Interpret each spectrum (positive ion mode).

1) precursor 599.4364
59.0499 100 C3H7O+
117.0913 25 C6H13O2+
101.0600 24 C5H9O2+
248.2377 20
312.1655 17
56.0502 17
90.9772 10
550.3979 8
314.1635 7
262.2533 7
69.0704 7 C5H9+
89.0600 6 C4H9O2+
57.0342 6 C3H5O+
471.6857 5
81.0701 5 C6H9+
364.7826 5
231.2102 5
592.4878 5
83.0862 5 C6H11+
95.0855 4 C7H11+
62.9387 4
C30H63O11+; most likely C30H62O11 as [M+H]+. No structure assigned. It comes off at 57.7 min.
Possible structures for C30H62O11 [M+H]+ (probability): PPG (10), CC(O)COC(C)COC(C)COC(C)COC(C)COC(C)COC(C)COC(C)COC(C)COC(C)CO 0.20 | none of these 0.80

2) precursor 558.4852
558.4854 100 precursor
59.0499 20 C3H7O+
117.0912 6 C6H13O2+
57.0341 2 C3H5O+
362.7814 1
Likely the lipid Cer 34:2;O2 (C34H65NO3, [M+Na]+). This ion alone may not settle the call. It comes off at 57.7 min.

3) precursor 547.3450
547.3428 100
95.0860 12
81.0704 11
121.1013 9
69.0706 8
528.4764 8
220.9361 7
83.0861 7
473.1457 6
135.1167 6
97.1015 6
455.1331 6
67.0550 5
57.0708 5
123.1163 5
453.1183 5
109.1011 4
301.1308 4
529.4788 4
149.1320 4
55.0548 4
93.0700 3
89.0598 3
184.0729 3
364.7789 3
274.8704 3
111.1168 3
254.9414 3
Fragments with one fitting formula: 135.1167 C10H15+, 121.1013 C9H13+, 111.1168 C8H15+, 109.1011 C8H13+, 97.1015 C7H13+, 95.0860 C7H11+, 93.0700 C7H9+, 89.0598 C4H9O2+, 83.0861 C6H11+, 81.0704 C6H9+, 69.0706 C5H9+, 67.0550 C5H7+, 55.0548 C4H7+. No confident formula. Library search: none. It comes off at 57.6 min.

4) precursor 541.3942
59.0499 100 C3H7O+
117.0912 25 C6H13O2+
101.0601 18 C5H9O2+
89.0602 12 C4H9O2+
90.9771 10
57.0342 8 C3H5O+
355.1346 4
57.0706 4
274.9532 3
342.7976 3
368.7752 3
133.0863 3
[M+H]+ of C27H56O10; probably PPG (9), CC(O)COC(C)COC(C)COC(C)COC(C)COC(C)COC(C)COC(C)COC(C)CO or a near isomer. Likely class: Organooxygen compounds. It comes off at 57.6 min.
Possible structures for C27H56O10 [M+H]+ (probability): PPG (9), CC(O)COC(C)COC(C)COC(C)COC(C)COC(C)COC(C)COC(C)COC(C)CO 0.36 | none of these 0.64

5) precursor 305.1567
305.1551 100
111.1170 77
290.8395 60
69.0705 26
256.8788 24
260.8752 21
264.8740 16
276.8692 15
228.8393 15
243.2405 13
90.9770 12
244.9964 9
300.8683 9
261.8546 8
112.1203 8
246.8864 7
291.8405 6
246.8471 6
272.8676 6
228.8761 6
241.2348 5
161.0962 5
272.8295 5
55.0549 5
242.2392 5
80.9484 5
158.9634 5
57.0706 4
Fragments with one fitting formula: 111.1170 C8H15+, 69.0705 C5H9+, 57.0706 C4H9+, 55.0549 C4H7+. No confident formula. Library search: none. It comes off at 57.7 min.

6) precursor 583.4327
101.0600 100 C5H9O2+
66.9986 52
89.0598 13
57.0705 11 C4H9+
59.0498 11 C3H7O+
362.7794 9
90.9767 9
71.0859 8 C5H11+
81.0701 8 C6H9+
357.2401 8 C16H38O6P+
305.1377 7 C10H26O8P+
69.0703 7 C5H9+
344.9493 6
83.0857 6 C6H11+
102.0635 6
70.0927 5
Tentatively the lipid LPG O-24:0 (C30H63O8P, [M+H]+). It comes off at 57.7 min.

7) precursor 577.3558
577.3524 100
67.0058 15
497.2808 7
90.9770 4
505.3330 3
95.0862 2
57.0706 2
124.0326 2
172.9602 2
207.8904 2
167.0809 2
Fragments with one fitting formula: 95.0862 C7H11+, 57.0706 C4H9+. No confident formula. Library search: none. It comes off at 57.6 min.

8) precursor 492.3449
320.3307 100 C22H42N+ (loss of C3H9O6P)
338.3415 43 C22H44NO+ (loss of C3H7O5P)
340.7987 41
338.8007 36
413.3238 36
336.8045 19
272.8740 18
366.7785 18
364.7806 15
418.3076 15 C22H45NO4P+ (loss of C3H6O2)
474.3337 15 C25H49NO5P+ (loss of H2O)
86.0969 14 C5H12N+
95.0860 13 C7H11+
321.3353 13
362.7832 9
413.2261 8
97.1016 8 C7H13+
274.8726 7
109.1018 7 C8H13+
90.9772 7
270.8777 6
225.9461 6
57.0707 6 C4H9+
339.8031 6
155.0108 6 C3H8O5P+
71.0861 5 C5H11+
81.0707 5 C6H9+
135.1171 5 C10H15+
Likely the lipid LPE O-20:2 (C25H50NO6P, [M+H]+). It comes off at 57.8 min.

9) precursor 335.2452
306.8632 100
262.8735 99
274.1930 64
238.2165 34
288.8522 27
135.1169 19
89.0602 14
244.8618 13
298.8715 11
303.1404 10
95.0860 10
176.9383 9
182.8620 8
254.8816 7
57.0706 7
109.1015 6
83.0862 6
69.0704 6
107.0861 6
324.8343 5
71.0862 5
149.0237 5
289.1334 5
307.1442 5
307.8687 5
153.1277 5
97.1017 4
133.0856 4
Fragments with one fitting formula: 135.1169 C10H15+, 109.1015 C8H13+, 107.0861 C8H11+, 95.0860 C7H11+, 89.0602 C4H9O2+, 83.0862 C6H11+, 69.0704 C5H9+, 57.0706 C4H9+. No confident formula. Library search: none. It comes off at 57.7 min.

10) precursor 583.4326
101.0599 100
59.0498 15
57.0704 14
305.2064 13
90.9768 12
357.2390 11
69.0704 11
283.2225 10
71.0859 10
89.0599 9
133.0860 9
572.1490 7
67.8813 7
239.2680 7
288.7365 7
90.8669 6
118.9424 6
Fragments with one fitting formula: 133.0860 C6H13O3+, 101.0599 C5H9O2+, 89.0599 C4H9O2+, 71.0859 C5H11+, 69.0704 C5H9+, 59.0498 C3H7O+, 57.0704 C4H9+. Formula candidates: C32H59N2O7+, score 0.09. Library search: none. It comes off at 57.6 min.

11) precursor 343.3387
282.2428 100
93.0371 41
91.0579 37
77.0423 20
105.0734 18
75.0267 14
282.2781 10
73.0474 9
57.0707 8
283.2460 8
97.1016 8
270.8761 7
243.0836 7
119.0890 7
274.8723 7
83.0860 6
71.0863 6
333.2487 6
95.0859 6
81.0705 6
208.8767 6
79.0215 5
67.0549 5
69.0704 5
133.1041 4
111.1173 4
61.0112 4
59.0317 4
Fragments with one fitting formula: 97.1016 C7H13+, 95.0859 C7H11+, 83.0860 C6H11+, 81.0705 C6H9+, 71.0863 C5H11+. No confident formula. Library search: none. It comes off at 57.6 min.

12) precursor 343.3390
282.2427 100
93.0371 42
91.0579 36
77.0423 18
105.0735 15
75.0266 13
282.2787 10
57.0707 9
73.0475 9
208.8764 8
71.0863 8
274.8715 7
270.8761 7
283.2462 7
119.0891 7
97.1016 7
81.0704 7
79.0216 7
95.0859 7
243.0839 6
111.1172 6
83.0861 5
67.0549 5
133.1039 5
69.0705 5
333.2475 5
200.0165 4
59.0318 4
Fragments with one fitting formula: 111.1172 C8H15+, 97.1016 C7H13+, 95.0859 C7H11+, 83.0861 C6H11+, 81.0704 C6H9+, 71.0863 C5H11+, 67.0549 C5H7+, 57.0707 C4H9+. No confident formula. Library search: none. It comes off at 57.7 min.

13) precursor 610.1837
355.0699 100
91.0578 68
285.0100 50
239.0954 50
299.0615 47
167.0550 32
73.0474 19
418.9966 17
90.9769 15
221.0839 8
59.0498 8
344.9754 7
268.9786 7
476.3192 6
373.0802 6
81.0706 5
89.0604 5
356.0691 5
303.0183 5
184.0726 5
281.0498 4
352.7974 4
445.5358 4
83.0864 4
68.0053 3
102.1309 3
Likely siloxane background ion. It comes off at 57.7 min.

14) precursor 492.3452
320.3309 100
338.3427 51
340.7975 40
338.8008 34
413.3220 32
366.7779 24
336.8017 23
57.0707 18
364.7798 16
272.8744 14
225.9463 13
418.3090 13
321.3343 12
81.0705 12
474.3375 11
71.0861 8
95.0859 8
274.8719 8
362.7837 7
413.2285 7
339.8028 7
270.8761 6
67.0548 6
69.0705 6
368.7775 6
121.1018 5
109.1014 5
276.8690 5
Likely the lipid LPE O-20:2 (C25H50NO6P, [M+H]+). It comes off at 57.6 min.

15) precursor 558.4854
558.4854 100 precursor
59.0499 14 C3H7O+
117.0912 5 C6H13O2+
57.0343 1 C3H5O+
175.1334 1 C9H19O3+
237.2289 1
Likely the lipid Cer 34:2;O2 (C34H65NO3, [M+Na]+). This ion alone may not settle the call. It comes off at 57.6 min.

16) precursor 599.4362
59.0499 100 C3H7O+
117.0913 22 C6H13O2+
101.0599 18 C5H9O2+
90.9771 11
599.4362 6 precursor
57.0341 5 C3H5O+
89.0600 5 C4H9O2+
81.0704 4 C6H9+
312.1647 4
248.2356 4
262.2524 3
566.3168 3
Tentatively CC(O)COC(C)COC(C)COC(C)COC(C)COCC(C)OCC(C)OCC(C)OCC(C)OCC(C)O or a related isomer (C30H62O11, [M+H]+). It comes off at 57.8 min.
Possible structures for C30H62O11 [M+H]+ (probability): PPG (10), CC(O)COC(C)COC(C)COC(C)COC(C)COC(C)COC(C)COC(C)COC(C)COC(C)CO 0.30 | CC(O)COC(C)COC(C)COC(C)COC(C)COCC(C)OCC(C)OCC(C)OCC(C)OCC(C)O 0.13 | none of these 0.57

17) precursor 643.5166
500.4825 100 C34H62NO+ (loss of C2H10NO4P)
262.2526 61 C18H32N+
518.4926 25 C34H64NO2+ (loss of C2H8NO3P)
280.2634 20 C18H34NO+
501.4852 13
95.0859 10 C7H11+
312.1649 9
81.0702 8 C6H9+
109.1013 6 C8H13+
59.0498 6 C3H7O+
67.0548 5 C5H7+
69.0705 5 C5H9+
83.0861 5 C6H11+
550.3972 5
Tentatively CCCCCCCCCC=CCCC=CC(O)C(COP(=O)(O)CCN)NC(=O)CCCCCCCCCCCCCCC or a related isomer (C36H71N2O5P, [M+H]+). Likely class: Sphingolipids. It comes off at 57.6 min.
Possible structures for C36H71N2O5P [M+H]+ (probability): CCCCCCCCCC=CCCC=CC(O)C(COP(=O)(O)CCN)NC(=O)CCCCCCCCCCCCCCC 0.28 | none of these 0.72

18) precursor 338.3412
270.8758 100
60.0815 84 C3H10N+
300.8677 80
135.1169 71 C10H15+
97.1015 68 C7H13+
256.8792 57
95.0858 52 C7H11+
57.0707 51 C4H9+
59.0499 51 C3H7O+
83.0860 50 C6H11+
69.0706 47 C5H9+
71.0861 37 C5H11+
338.3433 34 precursor
107.0859 32 C8H11+
101.0602 32
149.1326 31 C11H17+ (loss of C11H27NO)
85.1017 30 C6H13+
282.8585 29
142.9386 28
278.2104 28
109.1017 27 C8H13+
121.1012 26 C9H13+
277.1945 25
298.8564 24
306.2412 23
55.0551 21 C4H7+
303.3063 15 C22H39+ (loss of H2O + NH3)
111.1171 14 C8H15+
The ion is C22H44NO+. May be an in-source fragment. It comes off at 57.7 min.

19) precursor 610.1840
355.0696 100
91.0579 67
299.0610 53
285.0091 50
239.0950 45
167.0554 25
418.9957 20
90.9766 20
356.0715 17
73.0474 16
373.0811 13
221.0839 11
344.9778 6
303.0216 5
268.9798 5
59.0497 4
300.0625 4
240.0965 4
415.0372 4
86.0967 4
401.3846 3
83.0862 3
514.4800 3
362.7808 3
Likely siloxane background ion. It comes off at 57.6 min.

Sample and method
Organism: Bathymodiolus azoricus
Mass spectrometer: Q Exactive
Preparation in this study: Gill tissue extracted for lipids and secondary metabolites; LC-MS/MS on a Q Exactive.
Sample: material: gill tissue
Title: Bathymodiolus comp
